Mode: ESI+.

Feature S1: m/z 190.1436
190.1435|100 C9H20NO3+ precursor
162.0549|37
101.0597|31 C5H9O2+ (loss of C4H11NO)
154.1225|26 C9H16NO+ (loss of 2 H2O)
172.1329|19 C9H18NO2+ (loss of H2O)
72.0810|19 C4H10N+ (loss of C5H10O3)
144.1019|14 C7H14NO2+ (loss of C2H6O)
55.0547|13 C4H7+ (loss of C5H13NO3)
84.0809|12 C5H10N+ (loss of C4H10O3)
100.0757|11 C5H10NO+ (loss of C4H10O2)
112.0757|11 C6H10NO+ (loss of C3H10O2)
144.1380|11 C8H18NO+ (loss of CH2O2)
90.0913|11 C4H12NO+ (loss of C5H8O2)
70.0654|9 C4H8N+ (loss of C5H12O3)
130.0862|8 C6H12NO2+ (loss of C3H8O)
126.0913|7 C7H12NO+ (loss of C2H8O2)
82.0651|7 C5H8N+ (loss of C4H12O3)
73.0649|6 C4H9O+ (loss of C5H11NO2)
Assignment: C9H20NO3+; most likely C9H19NO3 as [M+H]+. No structure assigned. Estimated probability 0.96. Elutes at 0.4 min.
Chance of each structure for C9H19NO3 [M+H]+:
  CC(O)C(C)NCCCCC(=O)O (in silico) 0.08
  5-(4-hydroxybutylamino)pentanoic acid, O=C(O)CCCCNCCCCO 0.07
  none of these 0.85

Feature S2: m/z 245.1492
245.1489|100 C11H21N2O4+ precursor
100.0756|38 C5H10NO+ (loss of C6H11NO3)
101.0597|18 C5H9O2+ (loss of C6H12N2O2)
118.0862|17 C5H12NO2+ (loss of C6H9NO2)
145.0972|6 C6H13N2O2+ (loss of C5H8O2)
200.1280|5 C10H18NO3+ (loss of CH3NO)
186.1117|5 C9H16NO3+ (loss of C2H5NO)
70.0654|4 C4H8N+ (loss of C7H13NO4)
55.0547|3 C4H7+ (loss of C7H14N2O4)
158.0920|3
84.0807|3 C5H10N+ (loss of C6H11NO4)
87.0439|2 C4H7O2+ (loss of C7H14N2O2)
72.0808|2 C4H10N+ (loss of C7H11NO4)
116.0703|2 C5H10NO2+ (loss of C6H11NO2)
86.0962|2 C5H12N+ (loss of C6H9NO4)
83.0491|2 C5H7O+ (loss of C6H14N2O3)
112.0754|2 C6H10NO+ (loss of C5H11NO3)
175.1182|2
Assignment: C11H21N2O4+; most likely C11H20N2O4 as [M+H]+. No structure assigned. Estimated probability 0.71. Elutes at 0.5 min.

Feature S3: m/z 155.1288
70.0654|100 C4H8N+ (loss of C3H7N3)
112.0868|49 C5H10N3+ (loss of C2H5N)
137.0708|43
95.0603|25 C5H7N2+ (loss of C2H8N2)
110.0712|22 C5H8N3+ (loss of C2H7N)
155.1289|7 C7H15N4+ precursor
137.1070|6
110.0601|5
113.9636|5
84.0445|4
109.0760|4 C6H9N2+ (loss of CH6N2)
72.9373|4
Assignment: C7H15N4+; most likely C7H14N4 as [M+H]+. No structure assigned. Estimated probability 0.84. Elutes at 0.4 min.

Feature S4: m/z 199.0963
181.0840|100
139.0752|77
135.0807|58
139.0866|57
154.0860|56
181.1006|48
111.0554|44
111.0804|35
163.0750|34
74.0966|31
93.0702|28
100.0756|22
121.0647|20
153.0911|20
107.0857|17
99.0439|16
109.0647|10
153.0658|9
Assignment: C10H15O4+; most likely C10H14O4 as [M+H]+. No structure assigned. Elutes at 0.6 min.

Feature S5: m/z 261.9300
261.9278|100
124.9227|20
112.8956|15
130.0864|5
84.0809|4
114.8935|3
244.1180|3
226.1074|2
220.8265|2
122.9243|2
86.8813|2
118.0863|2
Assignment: Likely inorganic or metal-containing ion. Estimated probability 0.65. Elutes at 0.2 min.

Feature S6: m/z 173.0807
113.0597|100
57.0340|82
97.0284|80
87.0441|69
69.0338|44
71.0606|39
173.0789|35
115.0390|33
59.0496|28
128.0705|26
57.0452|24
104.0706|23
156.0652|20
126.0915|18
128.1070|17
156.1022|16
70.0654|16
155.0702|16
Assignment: Possibly a dimer of the ion at 87.0441. Neutral losses: H2O to 155.0702, C2H4O2 to 113.0597. Low-mass fragments fit 155.0702 C8H11O3+, 128.0705 C6H10NO2+, 115.0390 C5H7O3+, 113.0597 C6H9O2+, 104.0706 C4H10NO2+, 97.0284 C5H5O2+, 87.0441 C4H7O2+, 71.0606 C3H7N2+, 70.0654 C4H8N+, 69.0338 C4H5O+, 59.0496 C3H7O+, 57.0452 C2H5N2+, 57.0340 C3H5O+. Often a marker: 70.0654 (proline immonium); isomers are possible. No formula scored well. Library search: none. Elutes at 0.4 min.

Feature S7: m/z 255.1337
255.1347|100 C12H19N2O4+ precursor
155.0812|28 C7H11N2O2+ (loss of C5H8O2)
209.1647|24
126.0547|19 C6H8NO2+ (loss of C6H11NO2)
237.1230|14 C12H17N2O3+ (loss of H2O)
101.0596|10 C5H9O2+ (loss of C7H10N2O2)
70.0654|9 C4H8N+ (loss of C8H11NO4)
124.0756|8 C7H10NO+ (loss of C5H9NO3)
111.0553|8 C5H7N2O+ (loss of C7H12O3)
141.0661|8 C6H9N2O2+ (loss of C6H10O2)
84.0808|7 C5H10N+ (loss of C7H9NO4)
196.0964|7 C10H14NO3+ (loss of C2H5NO)
55.0547|7 C4H7+
237.1605|6
195.1128|6 C10H15N2O2+ (loss of C2H4O2)
238.1070|5 C12H16NO4+ (loss of NH3)
137.0709|4 C7H9N2O+ (loss of C5H10O3)
96.0807|3 C6H10N+ (loss of C6H9NO4)
Assignment: C12H19N2O4+; most likely C12H18N2O4 as [M+H]+. No structure assigned. Estimated probability 0.81. Elutes at 0.4 min.

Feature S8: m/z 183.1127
183.1126|100 C9H15N2O2+ precursor
83.0604|43 C4H7N2+ (loss of C5H8O2)
166.0495|21
136.0756|16 C8H10NO+ (loss of CH5NO)
101.0597|11 C5H9O2+ (loss of C4H6N2)
97.0284|9 C5H5O2+ (loss of C4H10N2)
116.0705|9 C5H10NO2+ (loss of C4H5N)
123.0439|8 C7H7O2+ (loss of C2H8N2)
55.0547|7 C4H7+ (loss of C5H8N2O2)
87.0441|7 C4H7O2+ (loss of C5H8N2)
165.1021|7 C9H13N2O+ (loss of H2O)
167.0437|6
95.0492|6 C6H7O+ (loss of C3H8N2O)
148.0389|6
164.0703|6
96.0442|6 C5H6NO+ (loss of C4H9NO)
165.0544|6
98.0600|6 C5H8NO+ (loss of C4H7NO)
Assignment: C9H15N2O2+; most likely C9H14N2O2 as [M+H]+. No structure assigned. Estimated probability 0.80. Elutes at 0.4 min.

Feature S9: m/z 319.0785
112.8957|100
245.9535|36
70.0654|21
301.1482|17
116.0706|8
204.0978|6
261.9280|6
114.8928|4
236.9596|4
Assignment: Low-mass fragments fit 116.0706 C5H10NO2+, 70.0654 C4H8N+. Often a marker: 70.0654 (proline immonium); isomers are possible. No formula scored well. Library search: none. Elutes at 0.3 min.

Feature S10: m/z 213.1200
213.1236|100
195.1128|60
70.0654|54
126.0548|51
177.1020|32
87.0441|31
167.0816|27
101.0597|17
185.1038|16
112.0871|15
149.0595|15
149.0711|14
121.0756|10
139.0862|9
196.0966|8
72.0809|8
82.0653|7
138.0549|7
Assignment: Low-mass fragments fit 139.0862 C7H11N2O+, 101.0597 C5H9O2+, 87.0441 C4H7O2+, 72.0809 C4H10N+, 70.0654 C4H8N+. Often a marker: 70.0654 (proline immonium); isomers are possible. No formula scored well. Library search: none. Elutes at 0.5 min.

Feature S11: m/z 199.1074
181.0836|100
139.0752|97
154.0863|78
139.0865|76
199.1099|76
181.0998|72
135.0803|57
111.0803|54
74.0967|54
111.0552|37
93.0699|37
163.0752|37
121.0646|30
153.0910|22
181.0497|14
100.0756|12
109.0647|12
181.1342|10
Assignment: Neutral losses: CH3NO to 154.0863, C2H4O2 to 139.0865. Low-mass fragments fit 154.0863 C8H12NO2+, 139.0865 C7H11N2O+, 135.0803 C9H11O+, 121.0646 C8H9O+, 111.0803 C7H11O+, 111.0552 C5H7N2O+, 109.0647 C7H9O+, 100.0756 C5H10NO+, 93.0699 C7H9+, 74.0967 C4H12N+. No formula scored well. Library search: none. Elutes at 0.6 min.

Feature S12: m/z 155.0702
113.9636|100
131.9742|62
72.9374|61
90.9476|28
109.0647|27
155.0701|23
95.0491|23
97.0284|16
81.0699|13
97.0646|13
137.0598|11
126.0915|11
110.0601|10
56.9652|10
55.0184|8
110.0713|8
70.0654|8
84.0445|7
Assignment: Composition C8H11O3+; not identified further. Some main peaks are unassigned, so the spectrum may be mixed. Elutes at 0.6 min.

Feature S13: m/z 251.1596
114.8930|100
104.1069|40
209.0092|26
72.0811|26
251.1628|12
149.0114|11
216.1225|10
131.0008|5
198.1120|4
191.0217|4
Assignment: Composition C10H23N2O5+; not identified further. A better scan would help confirm this. Elutes at 0.2 min.

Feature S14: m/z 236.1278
236.1278|100 C13H18NO3+ precursor
120.0808|12 C8H10N+ (loss of C5H8O3)
190.0860|4 C11H12NO2+ (loss of C2H6O)
218.1186|4
101.0599|4 C5H9O2+ (loss of C8H9NO)
219.1132|3
174.0903|3 C11H12NO+ (loss of C2H6O2)
193.1336|3
81.0336|3 C5H5O+ (loss of C8H13NO2)
136.0753|3 C8H10NO+ (loss of C5H8O2)
227.9663|2
218.0815|2
178.0862|2 C10H12NO2+ (loss of C3H6O)
190.9229|2
55.0548|2 C4H7+ (loss of C9H11NO3)
170.1703|2
Assignment: C13H18NO3+; most likely C13H17NO3 as [M+H]+. No structure assigned. Estimated probability 0.74. Elutes at 0.6 min.

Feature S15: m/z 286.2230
155.1291|100 C7H15N4+ (loss of C6H13NO2)
112.0868|54 C5H10N3+ (loss of C8H18N2O2)
132.1018|39 C6H14NO2+ (loss of C7H14N4)
70.0654|34 C4H8N+
124.0393|14 C6H6NO2+ (loss of C7H22N4)
116.0705|8 C5H10NO2+ (loss of C8H18N4)
160.0969|8
199.1076|6
143.0812|5 C6H11N2O2+ (loss of C7H17N3)
101.0597|5 C5H9O2+ (loss of C8H19N5)
127.0390|5
238.1070|4
286.2221|4 C13H28N5O2+ precursor
Assignment: Tentative composition C13H28N5O2+. This spectrum alone may not be enough to confirm it. Estimated probability 0.70. Elutes at 0.4 min.

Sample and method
Sample origin: Homo sapiens
Instrument: Q Exactive
Preparation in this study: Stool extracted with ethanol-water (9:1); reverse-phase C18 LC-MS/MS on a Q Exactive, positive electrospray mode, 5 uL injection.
Study design: Human stool metabolomics from healthy adults sampled at baseline and during sleep restriction or sleep loss. Samples were collected at two visits, with repeated injections of each sample. Blanks, wash runs and a standard mix serve as controls.
Sample metadata: extract: ethanol-water (9:1); treatment: sleep restriction/sleep loss; method: C18 reverse phase, positive mode, Q Exactive; time: visit 2; material: stool
Dataset: ONR Primary - Stool
MassIVE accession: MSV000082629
